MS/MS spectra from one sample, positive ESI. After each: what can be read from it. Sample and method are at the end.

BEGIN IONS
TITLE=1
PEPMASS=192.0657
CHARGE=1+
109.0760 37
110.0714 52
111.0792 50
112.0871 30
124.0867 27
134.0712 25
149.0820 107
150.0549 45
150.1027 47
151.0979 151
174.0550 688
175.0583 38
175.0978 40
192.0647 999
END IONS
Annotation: Likely formula C10H9NO3 ([M+H]+, ion C10H10NO3+). Confidence 0.80. Elutes at 703 s.
Fragment ions: 150.0549 = C8H8NO2+; 174.0550 = C10H8NO2+; 192.0647 = C10H10NO3+ (precursor)

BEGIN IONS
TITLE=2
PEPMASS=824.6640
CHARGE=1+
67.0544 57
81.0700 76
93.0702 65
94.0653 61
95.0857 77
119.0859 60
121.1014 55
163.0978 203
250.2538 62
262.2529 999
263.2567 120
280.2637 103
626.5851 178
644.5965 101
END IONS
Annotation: Tentatively the lipid HexCer 42:3;O3 (C48H89NO9, [M+H]+). Confidence 0.55. Elutes at 670 s.
Fragment ions: 67.0544 = C5H7+; 81.0700 = C6H9+; 93.0702 = C7H9+; 94.0653 = C6H8N+; 95.0857 = C7H11+; 119.0859 = C9H11+; 121.1014 = C9H13+; 250.2538 = C17H32N+; 262.2529 = C18H32N+; 280.2637 = C18H34NO+; 644.5965 = C42H78NO3+

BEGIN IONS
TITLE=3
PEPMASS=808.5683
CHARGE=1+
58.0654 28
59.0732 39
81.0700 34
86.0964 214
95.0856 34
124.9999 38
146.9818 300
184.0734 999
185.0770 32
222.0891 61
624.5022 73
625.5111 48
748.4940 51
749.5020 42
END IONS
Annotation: Likely formula C42H82NO11P ([M+H]+, ion C42H83NO11P+). Class: Glycerophospholipids. This scan alone may not settle the call. Confidence 0.74. Elutes at 540 s.
Fragment ions: 86.0964 = C5H12N+; 184.0734 = C5H15NO4P+; 222.0891 = C8H17NO4P+

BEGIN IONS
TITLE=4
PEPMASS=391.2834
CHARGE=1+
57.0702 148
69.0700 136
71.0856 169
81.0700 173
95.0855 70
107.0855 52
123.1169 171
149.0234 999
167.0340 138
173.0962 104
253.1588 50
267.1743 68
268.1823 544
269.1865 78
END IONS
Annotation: Tentative composition C24H39O4+. Class: Benzene and substituted derivatives. Confidence 0.68. Elutes at 564 s.
Fragment ions: 57.0702 = C4H9+; 69.0700 = C5H9+; 71.0856 = C5H11+; 81.0700 = C6H9+; 95.0855 = C7H11+; 107.0855 = C8H11+; 123.1169 = C9H15+; 149.0234 = C8H5O3+; 167.0340 = C8H7O4+; 173.0962 = C12H13O+

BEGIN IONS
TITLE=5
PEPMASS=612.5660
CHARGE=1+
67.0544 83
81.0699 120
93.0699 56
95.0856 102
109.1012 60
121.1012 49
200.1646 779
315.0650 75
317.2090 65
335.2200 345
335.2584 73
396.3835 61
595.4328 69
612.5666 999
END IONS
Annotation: Low-mass fragments fit 121.1012 C9H13+, 109.1012 C8H13+, 95.0856 C7H11+, 93.0699 C7H9+, 81.0699 C6H9+, 67.0544 C5H7+. No confident formula. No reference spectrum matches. Elutes at 517 s.

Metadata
Species: Alternaria
Mass spectrometer: Q Exactive
Study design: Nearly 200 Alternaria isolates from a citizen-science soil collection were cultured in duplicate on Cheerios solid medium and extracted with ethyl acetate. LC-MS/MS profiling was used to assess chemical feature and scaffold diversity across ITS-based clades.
Extract: ethyl acetate
Material: fungal culture extract
Method: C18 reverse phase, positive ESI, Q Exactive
Time: 3 weeks
Project: Chemical and Genetic Fungal Diversity
Keywords: LCMS, ALTERNARIA
MassIVE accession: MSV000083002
